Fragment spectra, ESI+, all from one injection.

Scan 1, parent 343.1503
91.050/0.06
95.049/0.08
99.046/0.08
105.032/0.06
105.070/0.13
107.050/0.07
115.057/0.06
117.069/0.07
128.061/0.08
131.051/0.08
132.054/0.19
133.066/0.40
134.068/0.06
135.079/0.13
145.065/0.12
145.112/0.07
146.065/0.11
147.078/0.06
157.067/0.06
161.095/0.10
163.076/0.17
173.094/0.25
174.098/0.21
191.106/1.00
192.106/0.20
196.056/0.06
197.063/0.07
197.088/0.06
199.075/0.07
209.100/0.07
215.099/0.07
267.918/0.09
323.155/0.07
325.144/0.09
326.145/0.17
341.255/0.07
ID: Ion C20H23O5+, likely [M+H]+ of C20H22O5; structure open. It comes off at 335 s.
Annotated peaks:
  95.049: C6H7O+
  105.032: C7H5O+
  105.070: C8H9+
  107.050: C7H7O+
  117.069: C9H9+
  135.079: C9H11O+
  145.065: C10H9O+ (C10H14O4 lost)
  147.078: C10H11O+ (C10H12O4 lost)
  161.095: C11H13O+ (C9H10O4 lost)
  163.076: C10H11O2+ (C10H12O3 lost)
  173.094: C12H13O+ (C8H10O4 lost)
  191.106: C12H15O2+ (C8H8O3 lost)
  199.075: C13H11O2+ (C7H12O3 lost)
  325.144: C20H21O4+ (H2O lost)
Candidates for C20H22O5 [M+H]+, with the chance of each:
  CC(C)(c1ccc(OCC2CO2)cc1)c1ccc(OCC2OO2)cc1 0.43
  none of these 0.57

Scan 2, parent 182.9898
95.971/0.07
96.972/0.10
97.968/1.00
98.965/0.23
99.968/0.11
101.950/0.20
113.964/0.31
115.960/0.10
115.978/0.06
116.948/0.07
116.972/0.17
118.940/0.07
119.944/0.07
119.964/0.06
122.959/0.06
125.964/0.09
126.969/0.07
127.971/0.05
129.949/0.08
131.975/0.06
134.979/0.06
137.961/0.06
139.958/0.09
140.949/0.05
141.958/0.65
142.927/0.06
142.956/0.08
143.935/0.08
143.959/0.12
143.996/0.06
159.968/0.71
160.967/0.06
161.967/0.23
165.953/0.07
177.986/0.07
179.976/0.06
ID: Reads as inorganic or metal-containing ion. It comes off at 597 s.

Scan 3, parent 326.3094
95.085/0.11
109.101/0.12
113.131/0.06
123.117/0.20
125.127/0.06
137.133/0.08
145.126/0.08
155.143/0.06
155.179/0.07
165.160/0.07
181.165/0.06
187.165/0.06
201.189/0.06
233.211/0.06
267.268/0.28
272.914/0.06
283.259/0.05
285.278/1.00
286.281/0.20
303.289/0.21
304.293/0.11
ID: Ion formula probably C20H40NO2+. It comes off at 53 s.
Annotated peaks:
  95.085: C7H11+
  109.101: C8H13+
  113.131: C8H17+
  123.117: C9H15+
  137.133: C10H17+ (C10H23NO2 lost)
  155.143: C10H19O+ (C10H21NO lost)
  155.179: C11H23+ (C9H17NO2 lost)
  267.268: C18H35O+ (C2H5NO lost)
  283.259: C18H35O2+ (C2H5N lost)
  285.278: C18H37O2+ (C2H3N lost)

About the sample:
Source: Homo sapiens
Instrument: maXis
Material: skin swab
Title: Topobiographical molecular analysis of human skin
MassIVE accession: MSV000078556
